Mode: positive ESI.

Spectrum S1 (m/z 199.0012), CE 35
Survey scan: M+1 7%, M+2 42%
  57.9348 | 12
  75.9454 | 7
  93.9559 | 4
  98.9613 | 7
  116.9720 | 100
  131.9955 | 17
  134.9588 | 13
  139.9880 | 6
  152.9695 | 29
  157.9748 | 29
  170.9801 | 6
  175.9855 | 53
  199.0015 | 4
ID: Reads as inorganic or metal-containing ion. Confidence 0.80. RT 10.6 min.

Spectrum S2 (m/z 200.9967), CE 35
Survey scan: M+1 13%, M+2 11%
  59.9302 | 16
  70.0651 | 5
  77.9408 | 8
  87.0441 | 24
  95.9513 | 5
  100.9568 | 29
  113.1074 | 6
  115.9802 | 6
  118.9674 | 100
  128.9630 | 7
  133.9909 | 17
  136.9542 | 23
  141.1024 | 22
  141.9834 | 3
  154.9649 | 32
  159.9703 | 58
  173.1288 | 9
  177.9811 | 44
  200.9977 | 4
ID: Reads as inorganic or metal-containing ion. Confidence 0.80. RT 10.6 min.

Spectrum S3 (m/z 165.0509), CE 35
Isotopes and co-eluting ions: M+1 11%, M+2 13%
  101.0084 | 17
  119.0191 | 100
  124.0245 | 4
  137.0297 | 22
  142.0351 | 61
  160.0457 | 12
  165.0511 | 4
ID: Likely magnesium adduct ion: MgC6H9N2O2+. Confidence 0.76. RT 10.6 min.

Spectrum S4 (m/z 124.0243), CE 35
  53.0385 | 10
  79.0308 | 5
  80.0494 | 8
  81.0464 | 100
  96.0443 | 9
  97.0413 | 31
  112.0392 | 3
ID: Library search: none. No formula scored well. The spectrum may be mixed. RT 10.6 min.

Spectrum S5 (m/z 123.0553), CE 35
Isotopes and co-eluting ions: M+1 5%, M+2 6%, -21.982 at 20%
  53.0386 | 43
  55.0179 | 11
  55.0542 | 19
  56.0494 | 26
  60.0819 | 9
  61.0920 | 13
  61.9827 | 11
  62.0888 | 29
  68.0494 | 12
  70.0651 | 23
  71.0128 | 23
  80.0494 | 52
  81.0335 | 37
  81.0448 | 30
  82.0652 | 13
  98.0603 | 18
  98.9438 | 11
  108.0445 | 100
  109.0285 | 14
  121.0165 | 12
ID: Composition C6H7N2O+; not identified further. RT 10.6 min.

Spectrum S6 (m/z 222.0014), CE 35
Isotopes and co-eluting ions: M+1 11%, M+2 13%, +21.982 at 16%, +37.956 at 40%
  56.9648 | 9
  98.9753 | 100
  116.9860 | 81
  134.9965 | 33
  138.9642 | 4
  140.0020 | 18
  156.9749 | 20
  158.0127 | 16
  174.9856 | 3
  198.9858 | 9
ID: Reads as inorganic or metal-containing ion. Confidence 0.80. RT 10.6 min.

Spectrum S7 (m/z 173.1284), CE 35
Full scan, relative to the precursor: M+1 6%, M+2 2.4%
  56.0494 | 5 [C3H6N+ loss of C5H11NO2]
  58.0652 | 3
  70.0650 | 12 [C4H8N+ loss of C4H9NO2]
  72.0444 | 4 [C3H6NO+ loss of C5H11NO]
  84.0807 | 5 [C5H10N+ loss of C3H7NO2]
  86.0600 | 6 [C4H8NO+ loss of C4H9NO]
  87.0440 | 44 [C4H7O2+ loss of C4H10N2]
  87.0918 | 4 [C4H11N2+ loss of C4H6O2]
  88.0757 | 19 [C4H10NO+ loss of C4H7NO]
  99.0916 | 3 [C5H11N2+ loss of C3H6O2]
  112.0757 | 29 [C6H10NO+ loss of C2H7NO]
  113.0711 | 2
  113.1073 | 25 [C6H13N2+ loss of C2H4O2]
  123.9918 | 2
  127.0867 | 5 [C6H11N2O+ loss of C2H6O]
  130.0863 | 45 [C6H12NO2+ loss of C2H5N]
  131.1179 | 63 [C6H15N2O+ loss of C2H2O]
  145.0971 | 3 [C6H13N2O2+ loss of C2H4]
  145.1340 | 4 [C7H17N2O+ loss of CO]
  155.0816 | 5
  173.1286 | 100 [C8H17N2O2+ (precursor)]
ID: Tentatively 1-[4-(2-hydroxyethyl)piperazin-1-yl]ethanone, CC(=O)N1CCN(CCO)CC1 or a related isomer (C8H16N2O2, [M+H]+). Confidence 0.51. RT 10.6 min.
Structure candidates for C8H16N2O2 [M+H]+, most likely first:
1-[4-(2-hydroxyethyl)piperazin-1-yl]ethanone, CC(=O)N1CCN(CCO)CC1 (0.40)
2-piperazin-1-ylethyl acetate, CC(=O)OCCN1CCNCC1 (0.11)
none of these (0.49)

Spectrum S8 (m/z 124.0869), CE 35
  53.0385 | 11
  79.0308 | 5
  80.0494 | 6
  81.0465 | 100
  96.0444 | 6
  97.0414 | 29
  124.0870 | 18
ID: Ion C6H10N3+, likely [M+H]+ of C6H9N3; structure open. The spectrum may be mixed. RT 10.6 min.

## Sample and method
Sample origin: Homo sapiens
Mass spectrometer: Thermo Orbitrap Fusion Lumos Tribrid
Clinical group: leukemia
Material: pre-infusion CD19 CAR-T cells
Method: HILIC positive mode
Sample: outcome: Long term responders; sample source: CAR-T cells
Dataset: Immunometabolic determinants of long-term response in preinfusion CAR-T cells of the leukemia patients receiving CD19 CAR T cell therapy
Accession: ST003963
